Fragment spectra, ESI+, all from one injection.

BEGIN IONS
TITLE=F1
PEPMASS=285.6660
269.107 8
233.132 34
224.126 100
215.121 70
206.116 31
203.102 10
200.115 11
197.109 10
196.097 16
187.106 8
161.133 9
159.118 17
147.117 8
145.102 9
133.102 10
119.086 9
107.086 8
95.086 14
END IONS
No confident match or formula. tR 315 s.

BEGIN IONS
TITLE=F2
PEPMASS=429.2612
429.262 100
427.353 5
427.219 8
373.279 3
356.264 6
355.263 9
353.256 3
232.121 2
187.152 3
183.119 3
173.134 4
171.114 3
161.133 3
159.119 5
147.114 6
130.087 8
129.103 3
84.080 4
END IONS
Mass differences fit C2H2O3 to 355.263. Small ions: 173.134 C13H17+, 84.080 C5H10N+. tR 320 s.

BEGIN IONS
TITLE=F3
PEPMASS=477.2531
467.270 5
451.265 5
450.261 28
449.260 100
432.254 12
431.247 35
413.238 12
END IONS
Mass differences fit CO to 449.260, CH2O2 to 431.247, CH2O2 + H2O to 413.238. Formula candidates: C26H37O8+ (score 0.20, explains 66%); C25H38N2O5P+ (score 0.15, explains 69%). tR 338 s.

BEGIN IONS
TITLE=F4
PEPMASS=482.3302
429.302 35
428.300 100 C27H42NOS+ (loss of 3 H2O)
380.297 12 C26H38NO+ (loss of CH10O3S)
338.256 22
337.253 67 C24H33O+ (loss of C3H15NO3S)
320.244 11 C20H34NS+ (loss of C7H14O4)
319.244 40 C24H31+ (loss of C3H17NO4S)
295.241 10
227.142 29
225.167 12 C17H21+
213.164 17 C16H21+
211.148 10 C16H19+
209.134 22 C16H17+
199.152 15 C12H23S+
174.095 19 C8H16NOS+
162.113 12 C7H16NO3+
147.118 12 C11H15+
75.028 19 C3H7S+
END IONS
Tentatively CSCCNC(=O)CCC(C)C1CCC2C3C(O)CC4CC(O)CCC4(C)C3CC(O)C12C (C27H47NO4S, [M+H]+). (p = 0.52). tR 341 s.
Structure candidates for C27H47NO4S [M+H]+, most likely first: CSCCNC(=O)CCC(C)C1CCC2C3C(O)CC4CC(O)CCC4(C)C3CC(O)C12C 0.52; CSCCNC(=O)CCC(C)C1CCC2C3C(O)C(O)C4CC(O)CCC4(C)C3CCC12C 0.09; none of these 0.39

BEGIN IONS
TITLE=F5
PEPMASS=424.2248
379.202 32 C23H27N2O3+ (loss of CH3NO)
334.198 13
333.199 29 C22H25N2O+ (loss of C2H5NO3)
278.159 15
277.156 51 C15H21N2O3+ (loss of C9H9NO)
232.153 13
231.150 100 C14H19N2O+ (loss of C10H11NO3)
222.129 24 C16H16N+
214.125 14 C14H16NO+
187.134 9
186.129 56 C13H16N+
148.077 48 C9H10NO+
130.066 18 C9H8N+
121.084 9
120.082 96 C8H10N+
105.071 10 C8H9+
86.097 9 C5H12N+
84.081 11 C5H10N+
END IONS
Likely formula C24H29N3O4 ([M+H]+, ion C24H30N3O4+). Likely class: Carboxylic acids and derivatives. (p = 0.78). tR 343 s.

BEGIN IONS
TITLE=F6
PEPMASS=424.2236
379.206 5 C23H27N2O3+ (loss of CH3NO)
334.202 7
333.197 9
277.158 16 C15H21N2O3+ (loss of C9H9NO)
232.153 16
231.151 100 C14H19N2O+ (loss of C10H11NO3)
229.131 6
222.128 10 C16H16N+
214.124 6 C14H16NO+
202.113 4
201.141 4 C13H17N2+
186.129 29 C13H16N+
153.103 5 C8H13N2O+
148.077 17 C9H10NO+
130.068 9
120.082 36 C8H10N+
91.055 6 C7H7+
84.082 5 C5H10N+
END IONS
Likely formula C24H29N3O4 ([M+H]+, ion C24H30N3O4+). Likely class: Carboxylic acids and derivatives. A better scan would help confirm this. (p = 0.72). tR 345 s.

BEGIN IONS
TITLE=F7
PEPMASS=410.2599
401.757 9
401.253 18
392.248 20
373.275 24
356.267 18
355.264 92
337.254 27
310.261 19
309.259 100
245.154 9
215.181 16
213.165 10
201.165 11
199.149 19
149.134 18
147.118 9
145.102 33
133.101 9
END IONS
Small ions: 149.134 C11H17+, 147.118 C11H15+. tR 356 s.

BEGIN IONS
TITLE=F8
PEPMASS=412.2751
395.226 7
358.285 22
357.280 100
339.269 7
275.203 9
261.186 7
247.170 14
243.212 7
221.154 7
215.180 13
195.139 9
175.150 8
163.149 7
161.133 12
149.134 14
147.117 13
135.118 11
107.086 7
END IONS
Small ions: 163.149 C12H19+, 149.134 C11H17+, 147.117 C11H15+, 135.118 C10H15+. tR 376 s.

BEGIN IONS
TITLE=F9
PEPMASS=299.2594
163.149 25 C12H19+ (loss of C6H16O3)
161.135 35 C12H17+ (loss of C6H18O3)
149.133 35 C11H17+ (loss of C7H18O3)
147.118 40 C11H15+ (loss of C7H20O3)
135.118 44 C10H15+ (loss of C8H20O3)
133.102 55 C10H13+ (loss of C8H22O3)
123.117 24 C9H15+ (loss of C9H20O3)
121.102 49 C9H13+ (loss of C9H22O3)
119.086 43 C9H11+ (loss of C9H24O3)
109.102 70 C8H13+ (loss of C10H22O3)
107.086 47 C8H11+ (loss of C10H24O3)
97.102 37 C7H13+
95.086 100 C7H11+
93.070 38 C7H9+
91.055 23 C7H7+
83.086 41 C6H11+
81.071 60 C6H9+
69.071 26 C5H9+
END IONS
A weak lead: FA 18:1;O, C18H34O3, [M+H]+. (p = 0.51). tR 413 s.

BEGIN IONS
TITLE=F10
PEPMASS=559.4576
254.220 20
253.217 100 C16H29O2+
236.211 16
235.207 88 C16H27O+
218.198 15
217.198 81 C16H25+
179.145 18 C12H19O+
165.129 15 C11H17O+
161.133 21 C12H17+
153.130 19
147.117 17 C11H15+
139.114 17 C9H15O+
137.098 16 C9H13O+
135.118 35 C10H15+
111.117 22 C8H15+
109.102 16 C8H13+
97.101 29 C7H13+
95.085 18 C7H11+
END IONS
Ion formula probably C32H63O7+. (p = 0.53). tR 419 s.
Structure candidates for C32H62O7 [M+H]+, most likely first: O=C(O)CCCCCCCCC(O)CCCCCCOC(=O)CCCCCCCCC(O)CCCCCCO 0.07; O=C(O)CCCCCCCCC(CCCCCCO)OC(=O)CCCCCCCCC(O)CCCCCCO 0.06; none of these 0.87

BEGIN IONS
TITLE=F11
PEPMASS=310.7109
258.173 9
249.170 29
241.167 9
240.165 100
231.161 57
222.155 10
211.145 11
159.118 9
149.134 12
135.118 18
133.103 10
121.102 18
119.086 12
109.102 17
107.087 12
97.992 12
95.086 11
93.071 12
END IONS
Small ions: 109.102 C8H13+, 107.087 C8H11+, 95.086 C7H11+, 93.071 C7H9+. tR 450 s.

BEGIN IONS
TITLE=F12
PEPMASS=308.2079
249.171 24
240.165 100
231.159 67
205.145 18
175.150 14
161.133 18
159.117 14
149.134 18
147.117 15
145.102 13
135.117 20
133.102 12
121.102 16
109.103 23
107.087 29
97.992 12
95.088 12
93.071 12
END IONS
Small ions: 149.134 C11H17+, 135.117 C10H15+, 133.102 C10H13+, 109.103 C8H13+, 107.087 C8H11+, 93.071 C7H9+. tR 451 s.

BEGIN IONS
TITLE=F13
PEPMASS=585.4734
567.462 9 C34H63O6+ (loss of H2O)
561.351 10
297.244 22 C18H33O3+
280.237 19
279.233 100 C18H31O2+
262.228 6
261.223 23 C18H29O+
253.218 9 C16H29O2+
243.213 7 C18H27+
235.208 8 C16H27O+
217.196 7 C16H25+
165.130 6 C11H17O+
161.136 6
147.118 8 C11H15+
135.118 8 C10H15+
123.117 7 C9H15+
109.102 12 C8H13+
95.087 7 C7H11+
END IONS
Ion formula probably C34H65O7+. tR 454 s.

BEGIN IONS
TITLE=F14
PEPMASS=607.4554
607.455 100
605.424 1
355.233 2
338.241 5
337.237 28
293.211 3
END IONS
Ion formula probably C34H64NaO7+. tR 456 s.

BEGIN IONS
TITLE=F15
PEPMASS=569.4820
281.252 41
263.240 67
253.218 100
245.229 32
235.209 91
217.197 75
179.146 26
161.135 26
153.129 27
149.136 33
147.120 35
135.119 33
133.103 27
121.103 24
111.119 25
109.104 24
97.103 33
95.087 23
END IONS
Small ions: 133.103 C10H13+, 121.103 C9H13+, 111.119 C8H15+, 97.103 C7H13+, 95.087 C7H11+. tR 506 s.

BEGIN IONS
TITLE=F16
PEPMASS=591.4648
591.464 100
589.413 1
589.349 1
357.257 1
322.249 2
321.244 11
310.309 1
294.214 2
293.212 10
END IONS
Ion formula probably C34H64NaO6+. A better scan would help confirm this. (p = 0.55). tR 506 s.

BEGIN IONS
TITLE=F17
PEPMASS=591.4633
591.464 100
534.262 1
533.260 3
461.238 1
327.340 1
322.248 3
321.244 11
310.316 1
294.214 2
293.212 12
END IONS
Ion formula probably C34H64NaO6+. A better scan would help confirm this. (p = 0.67). tR 508 s.

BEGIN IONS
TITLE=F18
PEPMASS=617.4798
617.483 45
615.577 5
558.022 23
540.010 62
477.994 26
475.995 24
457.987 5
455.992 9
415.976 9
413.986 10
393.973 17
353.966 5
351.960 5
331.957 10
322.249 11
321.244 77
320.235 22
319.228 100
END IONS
Ion formula probably C36H66NaO6+. A better scan would help confirm this. (p = 0.75). tR 528 s.

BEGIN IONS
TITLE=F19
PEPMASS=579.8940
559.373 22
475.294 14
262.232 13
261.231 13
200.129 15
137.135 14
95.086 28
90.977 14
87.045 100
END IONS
Small ions: 95.086 C7H11+, 87.045 C4H7O2+. tR 537 s.

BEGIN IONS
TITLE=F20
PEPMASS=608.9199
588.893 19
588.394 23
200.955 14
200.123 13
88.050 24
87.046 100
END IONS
Likely siloxane background ion. A better scan would help confirm this. (p = 0.77). tR 547 s.

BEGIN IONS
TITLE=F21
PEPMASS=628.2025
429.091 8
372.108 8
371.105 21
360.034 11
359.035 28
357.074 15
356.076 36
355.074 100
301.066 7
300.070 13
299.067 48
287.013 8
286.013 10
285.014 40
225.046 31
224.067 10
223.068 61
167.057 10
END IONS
Likely siloxane background ion. A better scan would help confirm this. (p = 0.93). tR 555 s.

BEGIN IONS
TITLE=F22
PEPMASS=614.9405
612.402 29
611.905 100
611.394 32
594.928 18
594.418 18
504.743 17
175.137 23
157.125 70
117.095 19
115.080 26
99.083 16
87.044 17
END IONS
Small ions: 157.125 C9H17O2+, 87.044 C4H7O2+. tR 581 s.

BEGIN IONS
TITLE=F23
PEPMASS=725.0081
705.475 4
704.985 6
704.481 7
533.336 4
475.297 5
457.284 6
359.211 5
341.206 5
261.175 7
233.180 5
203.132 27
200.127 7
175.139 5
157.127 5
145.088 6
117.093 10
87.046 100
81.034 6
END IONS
Small ions: 117.093 C6H13O2+, 87.046 C4H7O2+. tR 589 s.

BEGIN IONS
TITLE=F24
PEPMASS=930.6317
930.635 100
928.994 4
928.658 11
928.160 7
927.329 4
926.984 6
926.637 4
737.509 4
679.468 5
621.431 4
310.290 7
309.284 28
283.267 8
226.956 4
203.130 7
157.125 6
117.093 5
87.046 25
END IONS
Small ions: 117.093 C6H13O2+, 87.046 C4H7O2+. tR 659 s.

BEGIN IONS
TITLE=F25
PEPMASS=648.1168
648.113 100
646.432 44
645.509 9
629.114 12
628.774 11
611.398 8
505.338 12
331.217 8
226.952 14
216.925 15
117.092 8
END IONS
Likely inorganic or metal-containing ion. A better scan would help confirm this. (p = 0.78). tR 666 s.

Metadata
Organism or sample type: Mus musculus
Mass spectrometer: maXis
Preparation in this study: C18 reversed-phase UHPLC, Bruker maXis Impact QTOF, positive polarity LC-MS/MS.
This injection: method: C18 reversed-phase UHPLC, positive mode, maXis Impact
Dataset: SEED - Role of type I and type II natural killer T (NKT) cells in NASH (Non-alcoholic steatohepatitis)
Tags: metabolomics, Non-alcoholic steatohepatitis
